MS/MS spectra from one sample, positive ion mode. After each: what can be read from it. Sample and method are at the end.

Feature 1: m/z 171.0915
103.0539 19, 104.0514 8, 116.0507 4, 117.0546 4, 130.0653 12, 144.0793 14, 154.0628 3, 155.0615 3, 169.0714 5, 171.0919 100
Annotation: Ion formula probably C11H11N2+. A better scan would help confirm this. RT = 7.1 min

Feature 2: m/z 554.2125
133.0877 14 "C9H11N+•", 136.0750 26 "C8H10NO+", 177.1120 11 "C8H17O4+", 183.1502 6, 227.1018 11 "C10H15N2O4+", 229.1512 7, 244.1268 5, 245.1126 100 "C10H17N2O5+", 246.1123 17 "C14H16NO3+", 282.1129 10 "C17H16NO3+"
Annotation: Ion C28H32N3O9+, likely [M+H]+ of C28H31N3O9; structure open. (p = 0.72). RT = 7.1 min

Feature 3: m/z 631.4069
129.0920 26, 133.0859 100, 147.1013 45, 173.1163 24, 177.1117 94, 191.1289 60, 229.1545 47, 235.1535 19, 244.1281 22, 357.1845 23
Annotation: Fragments with one fitting formula: 133.0859 C6H13O3+. RT = 7.2 min

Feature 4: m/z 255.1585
107.0871 41, 109.1014 56 "C8H13+", 111.0820 27, 135.0807 49 "C9H11O+", 137.0983 33, 139.0747 45 "C8H11O2+", 149.1317 75 "C11H17+", 151.1462 29, 167.1428 44 "C11H19O+", 195.1387 100 "C12H19O2+"
Annotation: Ion C14H23O4+, likely [M+H]+ of C14H22O4; structure open. A better scan would help confirm this. (p = 0.85). RT = 7.1 min

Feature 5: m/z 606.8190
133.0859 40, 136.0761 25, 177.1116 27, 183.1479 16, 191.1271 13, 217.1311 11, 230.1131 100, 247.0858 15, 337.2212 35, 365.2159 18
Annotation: Fragments with one fitting formula: 136.0761 C8H10NO+, 133.0859 C6H13O3+. RT = 7.2 min

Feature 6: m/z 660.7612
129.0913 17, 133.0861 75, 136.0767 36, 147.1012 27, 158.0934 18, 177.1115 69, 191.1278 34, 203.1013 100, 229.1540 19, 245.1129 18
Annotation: Fragments with one fitting formula: 133.0861 C6H13O3+, 129.0913 C7H13O2+. RT = 7.2 min

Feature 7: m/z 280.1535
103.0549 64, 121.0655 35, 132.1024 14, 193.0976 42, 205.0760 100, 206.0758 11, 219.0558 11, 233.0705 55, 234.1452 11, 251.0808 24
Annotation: Ion formula probably C15H22NO4+. Some main peaks are unassigned, so the spectrum may be mixed. RT = 7.2 min

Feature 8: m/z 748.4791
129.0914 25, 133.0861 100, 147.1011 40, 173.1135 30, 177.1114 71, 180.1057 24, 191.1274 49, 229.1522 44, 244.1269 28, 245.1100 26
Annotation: Fragments with one fitting formula: 133.0861 C6H13O3+, 129.0914 C7H13O2+. RT = 7.1 min

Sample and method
Species: Cutibacterium acnes
Instrument: maXis
Preparation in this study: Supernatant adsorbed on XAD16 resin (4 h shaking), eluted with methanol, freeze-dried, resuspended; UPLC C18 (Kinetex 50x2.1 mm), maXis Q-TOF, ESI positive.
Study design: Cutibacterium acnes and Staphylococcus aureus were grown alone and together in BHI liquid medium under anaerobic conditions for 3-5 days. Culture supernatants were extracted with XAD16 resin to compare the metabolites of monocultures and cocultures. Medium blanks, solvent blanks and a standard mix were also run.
Setting: anaerobic culture
Treatment: monoculture
Medium: BHI liquid medium
Strain: KPA171202
Method: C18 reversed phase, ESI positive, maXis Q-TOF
Material: culture supernatant XAD16 extract
Data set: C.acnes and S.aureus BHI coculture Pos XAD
